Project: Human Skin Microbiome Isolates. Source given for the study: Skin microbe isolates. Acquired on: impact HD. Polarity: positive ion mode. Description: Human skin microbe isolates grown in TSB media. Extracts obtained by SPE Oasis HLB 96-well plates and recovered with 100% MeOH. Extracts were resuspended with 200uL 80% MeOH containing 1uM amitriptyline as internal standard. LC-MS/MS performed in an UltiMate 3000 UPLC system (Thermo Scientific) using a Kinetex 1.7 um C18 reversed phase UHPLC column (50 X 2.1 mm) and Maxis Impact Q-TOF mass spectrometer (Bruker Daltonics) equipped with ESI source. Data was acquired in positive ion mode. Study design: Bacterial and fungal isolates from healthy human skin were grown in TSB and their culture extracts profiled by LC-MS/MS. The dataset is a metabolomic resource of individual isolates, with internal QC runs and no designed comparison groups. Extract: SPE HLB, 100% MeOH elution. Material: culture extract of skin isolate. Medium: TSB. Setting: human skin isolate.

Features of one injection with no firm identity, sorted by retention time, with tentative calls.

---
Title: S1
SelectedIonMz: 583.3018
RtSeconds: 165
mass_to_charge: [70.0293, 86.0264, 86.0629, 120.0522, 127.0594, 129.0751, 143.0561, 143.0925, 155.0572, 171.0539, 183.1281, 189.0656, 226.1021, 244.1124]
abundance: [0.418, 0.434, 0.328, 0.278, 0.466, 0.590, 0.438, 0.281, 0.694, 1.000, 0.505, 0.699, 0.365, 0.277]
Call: Small ions: 143.0925 C5H11N4O+, 70.0293 C3H4NO+. No confident formula. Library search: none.

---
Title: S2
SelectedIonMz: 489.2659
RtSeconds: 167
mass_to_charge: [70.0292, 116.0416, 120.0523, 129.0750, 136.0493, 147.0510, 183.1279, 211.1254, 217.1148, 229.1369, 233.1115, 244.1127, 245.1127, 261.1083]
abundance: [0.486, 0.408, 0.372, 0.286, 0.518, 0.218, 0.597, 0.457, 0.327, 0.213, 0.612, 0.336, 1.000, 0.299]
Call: Small ions: 70.0292 C3H4NO+. No confident formula. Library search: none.

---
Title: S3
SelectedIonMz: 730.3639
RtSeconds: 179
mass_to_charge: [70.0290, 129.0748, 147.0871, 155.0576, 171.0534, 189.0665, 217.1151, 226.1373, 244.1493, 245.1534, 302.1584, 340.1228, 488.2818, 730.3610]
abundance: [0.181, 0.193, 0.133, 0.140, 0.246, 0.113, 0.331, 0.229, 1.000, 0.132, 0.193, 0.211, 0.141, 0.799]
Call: Small ions: 70.0290 C3H4NO+. No confident formula. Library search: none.

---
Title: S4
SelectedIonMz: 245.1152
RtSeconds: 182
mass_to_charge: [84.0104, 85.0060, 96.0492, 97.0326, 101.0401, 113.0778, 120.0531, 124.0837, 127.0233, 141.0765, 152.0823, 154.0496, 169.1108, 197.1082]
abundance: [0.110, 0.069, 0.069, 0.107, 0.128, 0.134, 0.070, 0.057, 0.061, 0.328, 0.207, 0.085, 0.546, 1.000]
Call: Small ions: 152.0823 C7H10N3O+, 141.0765 C5H9N4O+. No confident formula. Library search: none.

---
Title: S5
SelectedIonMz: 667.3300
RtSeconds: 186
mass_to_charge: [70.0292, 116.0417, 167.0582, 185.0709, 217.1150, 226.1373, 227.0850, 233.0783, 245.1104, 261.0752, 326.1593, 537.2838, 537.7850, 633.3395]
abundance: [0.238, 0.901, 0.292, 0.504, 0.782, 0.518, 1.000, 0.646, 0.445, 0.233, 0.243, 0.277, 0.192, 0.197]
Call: Losses from the precursor: H2S to 633.3395. Small ions: 70.0292 C3H4NO+. No confident formula. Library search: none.

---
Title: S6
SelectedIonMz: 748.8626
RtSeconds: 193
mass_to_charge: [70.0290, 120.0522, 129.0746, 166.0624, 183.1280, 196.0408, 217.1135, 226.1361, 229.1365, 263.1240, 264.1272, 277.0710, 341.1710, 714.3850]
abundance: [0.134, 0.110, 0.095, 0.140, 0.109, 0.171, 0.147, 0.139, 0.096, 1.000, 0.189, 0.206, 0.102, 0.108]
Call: Small ions: 70.0290 C3H4NO+. No confident formula. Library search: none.

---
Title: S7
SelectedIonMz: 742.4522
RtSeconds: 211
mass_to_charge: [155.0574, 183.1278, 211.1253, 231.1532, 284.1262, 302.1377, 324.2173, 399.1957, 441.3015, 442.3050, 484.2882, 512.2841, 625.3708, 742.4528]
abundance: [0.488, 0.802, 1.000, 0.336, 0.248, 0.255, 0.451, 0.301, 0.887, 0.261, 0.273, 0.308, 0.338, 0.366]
assignment: ["C7H9NO3+•", null, null, null, "C13H14N7O+", null, null, "C27H27O3+", "C29H37N4+", null, "C21H38N7O6+", null, "C33H49N6O6+", "precursor"]
Call: Best ion formula, uncertain: C38H60N7O8+. This spectrum alone may not be enough to confirm it.
Structure candidates for C38H59N7O8 [M+H]+, most likely first: CCC(C)C(NC(=O)C(NC(=O)C1CCCN1C(=O)C(Cc1ccccc1)NC(=O)C1CCCN1C(=O)CN)C(C)CC)C(=O)NC(C(=O)O)C(C)C 0.11 | CCC(C)C(NC(=O)C1CCCN1C(=O)C(Cc1ccccc1)NC(=O)C1CCCN1C(=O)CN)C(=O)NC(CC(C)C)C(=O)NC(C(=O)O)C(C)C 0.06 | not listed 0.83

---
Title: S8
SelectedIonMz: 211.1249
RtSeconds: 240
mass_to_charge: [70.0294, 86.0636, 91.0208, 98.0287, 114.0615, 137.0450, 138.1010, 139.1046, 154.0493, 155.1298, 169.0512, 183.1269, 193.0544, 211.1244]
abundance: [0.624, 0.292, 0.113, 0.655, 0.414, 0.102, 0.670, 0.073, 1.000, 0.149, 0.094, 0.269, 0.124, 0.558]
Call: No confident formula. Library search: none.

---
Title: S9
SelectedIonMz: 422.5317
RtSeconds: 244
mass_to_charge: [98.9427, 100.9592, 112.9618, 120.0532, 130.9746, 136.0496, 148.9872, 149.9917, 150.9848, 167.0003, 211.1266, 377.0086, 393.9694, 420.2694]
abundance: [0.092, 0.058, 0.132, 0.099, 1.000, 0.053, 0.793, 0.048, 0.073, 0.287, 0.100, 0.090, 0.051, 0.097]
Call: Reads as inorganic or metal-containing ion.

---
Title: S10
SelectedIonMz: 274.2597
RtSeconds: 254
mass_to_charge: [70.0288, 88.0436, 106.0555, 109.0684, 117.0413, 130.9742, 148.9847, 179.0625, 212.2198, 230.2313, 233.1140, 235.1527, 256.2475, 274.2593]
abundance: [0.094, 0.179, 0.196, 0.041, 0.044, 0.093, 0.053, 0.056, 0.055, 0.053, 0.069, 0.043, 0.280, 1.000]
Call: Losses from the precursor: H2O to 256.2475. Small ions: 70.0288 C3H4NO+. No confident formula. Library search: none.

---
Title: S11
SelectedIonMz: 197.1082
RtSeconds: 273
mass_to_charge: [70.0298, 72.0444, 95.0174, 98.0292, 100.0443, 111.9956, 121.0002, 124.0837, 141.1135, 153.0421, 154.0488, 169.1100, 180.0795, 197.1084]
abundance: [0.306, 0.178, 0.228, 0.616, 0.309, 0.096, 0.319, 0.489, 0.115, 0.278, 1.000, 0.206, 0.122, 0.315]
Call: No confident formula. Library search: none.

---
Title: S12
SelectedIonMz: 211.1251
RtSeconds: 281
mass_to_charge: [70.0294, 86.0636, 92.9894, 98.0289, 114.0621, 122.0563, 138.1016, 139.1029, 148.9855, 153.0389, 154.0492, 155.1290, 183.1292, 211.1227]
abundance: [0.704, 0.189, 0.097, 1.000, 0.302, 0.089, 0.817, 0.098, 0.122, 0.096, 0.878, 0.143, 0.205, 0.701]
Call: Losses from the precursor: CO to 183.1292. No confident formula. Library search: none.

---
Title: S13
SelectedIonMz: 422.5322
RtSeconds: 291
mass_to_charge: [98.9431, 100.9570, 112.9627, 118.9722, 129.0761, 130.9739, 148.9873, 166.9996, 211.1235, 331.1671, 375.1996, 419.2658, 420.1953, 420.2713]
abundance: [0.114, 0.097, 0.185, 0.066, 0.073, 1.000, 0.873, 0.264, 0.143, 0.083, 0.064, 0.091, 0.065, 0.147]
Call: Reads as inorganic or metal-containing ion.

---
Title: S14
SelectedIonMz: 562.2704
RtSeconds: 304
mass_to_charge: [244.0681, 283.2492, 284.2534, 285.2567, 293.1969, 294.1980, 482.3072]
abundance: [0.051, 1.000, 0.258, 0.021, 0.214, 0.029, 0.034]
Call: No confident formula. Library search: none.

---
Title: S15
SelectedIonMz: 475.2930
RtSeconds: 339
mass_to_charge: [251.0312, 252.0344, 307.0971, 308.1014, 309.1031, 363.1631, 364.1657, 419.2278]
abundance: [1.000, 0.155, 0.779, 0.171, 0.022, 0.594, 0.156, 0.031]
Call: Best ion formula, uncertain: C26H35N8O+. This ion alone may not settle the call. Much of the strong signal is not assigned to this ion.

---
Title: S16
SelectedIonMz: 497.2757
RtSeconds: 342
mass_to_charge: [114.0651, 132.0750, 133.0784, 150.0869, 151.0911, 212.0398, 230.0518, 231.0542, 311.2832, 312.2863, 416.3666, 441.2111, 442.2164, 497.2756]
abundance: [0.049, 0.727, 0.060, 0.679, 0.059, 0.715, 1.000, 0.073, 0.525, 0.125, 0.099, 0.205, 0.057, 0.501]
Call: Best ion formula, uncertain: C26H34N8NaO+. This scan alone may not settle the call.

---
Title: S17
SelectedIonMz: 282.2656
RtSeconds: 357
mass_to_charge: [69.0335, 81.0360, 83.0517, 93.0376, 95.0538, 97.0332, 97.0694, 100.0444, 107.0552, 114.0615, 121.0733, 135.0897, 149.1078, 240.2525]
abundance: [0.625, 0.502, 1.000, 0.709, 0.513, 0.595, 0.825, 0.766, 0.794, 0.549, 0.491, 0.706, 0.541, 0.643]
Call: Small ions: 69.0335 C4H5O+. No confident formula. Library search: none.

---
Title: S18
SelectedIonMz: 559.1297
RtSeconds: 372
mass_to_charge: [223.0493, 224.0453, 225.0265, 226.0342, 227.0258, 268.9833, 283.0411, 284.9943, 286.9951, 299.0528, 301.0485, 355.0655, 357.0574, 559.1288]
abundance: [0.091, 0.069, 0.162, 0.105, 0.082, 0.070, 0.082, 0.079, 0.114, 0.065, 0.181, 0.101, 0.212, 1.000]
assignment: [null, null, null, "C8H5N5NaO2+", null, null, "C11H12ClN4OS+", null, null, "C20H11OS+", null, null, null, "precursor"]
Call: Best ion formula, uncertain: C26H25ClN6NaO3S+. This scan alone may not settle the call.
Structure candidates for C26H25ClN6O3S [M+Na]+, most likely first: N#CCCN(C1CCCC1)S(=O)(=O)c1ccc(Nc2ncc3c(n2)-c2ccc(Cl)cc2NC(=O)C3)cc1 0.08 | [C-]#[N+]CCN(C1CCCC1)S(=O)(=O)c1ccc(Nc2ncc3c(n2)-c2ccc(Cl)cc2NC(=O)C3)cc1 0.03 | not listed 0.89

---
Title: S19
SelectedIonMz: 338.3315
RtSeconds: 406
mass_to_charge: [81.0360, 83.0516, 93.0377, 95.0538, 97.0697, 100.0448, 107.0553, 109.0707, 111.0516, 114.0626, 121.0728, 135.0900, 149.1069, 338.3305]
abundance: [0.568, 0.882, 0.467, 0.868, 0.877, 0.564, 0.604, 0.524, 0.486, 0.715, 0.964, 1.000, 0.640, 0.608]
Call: No confident formula. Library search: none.

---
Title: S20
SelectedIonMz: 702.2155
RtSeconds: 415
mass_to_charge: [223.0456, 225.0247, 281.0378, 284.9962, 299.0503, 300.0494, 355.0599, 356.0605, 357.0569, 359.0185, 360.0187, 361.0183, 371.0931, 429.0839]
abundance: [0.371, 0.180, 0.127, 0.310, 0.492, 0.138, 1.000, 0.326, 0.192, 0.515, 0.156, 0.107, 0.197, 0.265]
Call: Ranked ion formulas (unconfirmed): C32H36N3O15+ (score 0.31, explains 97%). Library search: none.

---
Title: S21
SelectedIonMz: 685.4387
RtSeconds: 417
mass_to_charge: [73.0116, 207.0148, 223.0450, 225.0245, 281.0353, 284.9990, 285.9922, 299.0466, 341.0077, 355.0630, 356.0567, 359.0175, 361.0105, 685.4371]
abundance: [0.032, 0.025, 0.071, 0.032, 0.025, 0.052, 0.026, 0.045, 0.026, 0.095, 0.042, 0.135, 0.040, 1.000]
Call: Best ion formula, uncertain: C42H63NaO4P+. This ion alone may not settle the call.

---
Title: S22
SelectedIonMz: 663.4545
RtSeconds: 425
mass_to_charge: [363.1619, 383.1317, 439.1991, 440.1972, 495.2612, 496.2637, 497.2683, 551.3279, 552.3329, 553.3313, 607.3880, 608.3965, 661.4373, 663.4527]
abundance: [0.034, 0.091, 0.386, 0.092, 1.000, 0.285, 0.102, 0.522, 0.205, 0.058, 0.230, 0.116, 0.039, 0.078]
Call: The ion is C42H64O4P+. This scan alone may not settle the call.

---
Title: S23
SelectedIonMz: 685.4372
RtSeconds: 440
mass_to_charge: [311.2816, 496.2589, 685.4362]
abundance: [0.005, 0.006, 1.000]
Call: Best ion formula, uncertain: C37H67O7P2+. This scan alone may not settle the call.

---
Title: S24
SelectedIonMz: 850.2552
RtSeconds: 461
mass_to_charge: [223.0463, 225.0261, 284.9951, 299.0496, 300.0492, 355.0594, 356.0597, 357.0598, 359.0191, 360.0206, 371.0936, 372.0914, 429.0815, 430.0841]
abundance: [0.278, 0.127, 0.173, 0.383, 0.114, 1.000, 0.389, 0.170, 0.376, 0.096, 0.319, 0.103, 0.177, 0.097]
assignment: [null, "C9H7NO6+•", null, null, "C15H10NO6+", null, "C11H16O13+•", "C18H13O8+", null, null, null, "C15H18NO10+", "C21H17O10+", null]
Call: Best ion formula, uncertain: C42H44NO18+. This ion alone may not settle the call.

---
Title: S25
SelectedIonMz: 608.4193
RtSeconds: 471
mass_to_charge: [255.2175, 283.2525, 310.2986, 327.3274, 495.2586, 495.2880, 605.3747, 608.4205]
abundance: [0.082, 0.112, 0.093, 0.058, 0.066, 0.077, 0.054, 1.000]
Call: Best ion formula, uncertain: C31H64NO6P2+. This scan alone may not settle the call.

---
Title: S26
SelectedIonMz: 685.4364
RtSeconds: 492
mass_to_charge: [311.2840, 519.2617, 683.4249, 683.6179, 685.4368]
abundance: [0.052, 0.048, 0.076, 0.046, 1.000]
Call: The ion is C42H63NaO4P+. This ion alone may not settle the call.

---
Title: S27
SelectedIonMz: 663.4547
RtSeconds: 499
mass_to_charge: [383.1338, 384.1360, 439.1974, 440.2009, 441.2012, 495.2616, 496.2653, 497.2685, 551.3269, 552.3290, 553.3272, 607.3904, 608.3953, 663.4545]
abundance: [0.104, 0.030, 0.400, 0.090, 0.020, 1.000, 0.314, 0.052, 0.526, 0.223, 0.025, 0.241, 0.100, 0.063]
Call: The ion is C42H64O4P+. This scan alone may not settle the call.

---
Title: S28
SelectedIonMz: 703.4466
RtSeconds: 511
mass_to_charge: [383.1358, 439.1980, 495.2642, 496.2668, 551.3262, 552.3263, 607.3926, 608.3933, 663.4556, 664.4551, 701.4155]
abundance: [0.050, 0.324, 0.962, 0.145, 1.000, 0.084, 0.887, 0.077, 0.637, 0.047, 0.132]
assignment: [null, null, null, null, "C32H49NaO4P+", null, "C38H56O4P+", null, "C42H64O4P+", null, null]
Call: Best ion formula, uncertain: C42H65NaO5P+.

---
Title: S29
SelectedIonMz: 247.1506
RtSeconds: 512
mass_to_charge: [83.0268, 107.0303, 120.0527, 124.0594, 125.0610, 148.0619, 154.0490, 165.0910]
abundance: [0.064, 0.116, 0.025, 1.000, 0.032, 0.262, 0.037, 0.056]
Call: No confident formula. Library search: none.
